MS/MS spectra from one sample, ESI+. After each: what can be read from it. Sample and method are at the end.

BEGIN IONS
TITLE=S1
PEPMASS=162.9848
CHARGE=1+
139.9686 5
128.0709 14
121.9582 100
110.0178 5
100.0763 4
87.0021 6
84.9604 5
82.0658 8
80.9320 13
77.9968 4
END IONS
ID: Likely inorganic or metal-containing ion. Elutes at 14.1 min.

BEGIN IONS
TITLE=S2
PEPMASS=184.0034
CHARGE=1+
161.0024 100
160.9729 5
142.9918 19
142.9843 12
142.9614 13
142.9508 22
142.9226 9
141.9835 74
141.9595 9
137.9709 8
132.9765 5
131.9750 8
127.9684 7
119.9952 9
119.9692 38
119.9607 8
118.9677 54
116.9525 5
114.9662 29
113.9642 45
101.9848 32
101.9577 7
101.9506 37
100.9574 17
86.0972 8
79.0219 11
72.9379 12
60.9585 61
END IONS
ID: Likely inorganic or metal-containing ion. Elutes at 14.1 min.

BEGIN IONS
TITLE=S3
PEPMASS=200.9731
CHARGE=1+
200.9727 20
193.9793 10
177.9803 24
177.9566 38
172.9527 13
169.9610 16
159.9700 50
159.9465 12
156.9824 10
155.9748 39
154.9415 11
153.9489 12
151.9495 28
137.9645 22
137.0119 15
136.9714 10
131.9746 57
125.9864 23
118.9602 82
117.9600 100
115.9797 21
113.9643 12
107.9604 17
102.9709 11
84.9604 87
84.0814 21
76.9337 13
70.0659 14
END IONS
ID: Likely inorganic or metal-containing ion. Elutes at 14.1 min.

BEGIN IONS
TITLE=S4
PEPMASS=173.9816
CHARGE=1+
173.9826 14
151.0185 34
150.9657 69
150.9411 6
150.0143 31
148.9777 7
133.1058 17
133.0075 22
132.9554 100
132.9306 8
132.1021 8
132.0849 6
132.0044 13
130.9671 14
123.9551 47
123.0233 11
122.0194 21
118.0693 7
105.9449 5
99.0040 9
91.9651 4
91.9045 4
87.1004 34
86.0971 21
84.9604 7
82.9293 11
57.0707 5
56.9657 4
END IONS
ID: Unassigned. Elutes at 14.1 min.

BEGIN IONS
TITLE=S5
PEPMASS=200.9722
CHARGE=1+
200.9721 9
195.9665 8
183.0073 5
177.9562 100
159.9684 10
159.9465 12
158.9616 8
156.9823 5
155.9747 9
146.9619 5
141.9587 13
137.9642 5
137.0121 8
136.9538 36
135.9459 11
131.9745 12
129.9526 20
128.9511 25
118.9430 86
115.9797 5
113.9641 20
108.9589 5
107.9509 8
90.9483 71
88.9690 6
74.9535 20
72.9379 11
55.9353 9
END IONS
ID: Likely inorganic or metal-containing ion. Elutes at 14.8 min.

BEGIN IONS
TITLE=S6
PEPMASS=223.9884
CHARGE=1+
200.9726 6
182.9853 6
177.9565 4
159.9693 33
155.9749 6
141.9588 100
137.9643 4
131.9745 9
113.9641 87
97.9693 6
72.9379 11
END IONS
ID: Likely inorganic or metal-containing ion. Elutes at 14.3 min.

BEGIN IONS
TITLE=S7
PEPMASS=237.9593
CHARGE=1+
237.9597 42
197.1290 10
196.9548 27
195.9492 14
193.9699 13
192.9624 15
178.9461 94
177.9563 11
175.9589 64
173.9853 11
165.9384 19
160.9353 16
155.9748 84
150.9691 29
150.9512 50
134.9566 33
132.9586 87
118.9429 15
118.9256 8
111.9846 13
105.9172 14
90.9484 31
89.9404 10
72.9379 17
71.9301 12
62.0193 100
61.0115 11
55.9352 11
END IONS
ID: Likely inorganic or metal-containing ion. Elutes at 14.6 min.

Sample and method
Organism: Bacteroides vulgatus
Mass spectrometer: Q Exactive
Sample metadata: treatment: no chemical mixture (control); time: 18 h; extract: methanol-water 1:1; strain: ATCC 8482; method: C18 reverse phase, positive ESI, Q Exactive
Dataset: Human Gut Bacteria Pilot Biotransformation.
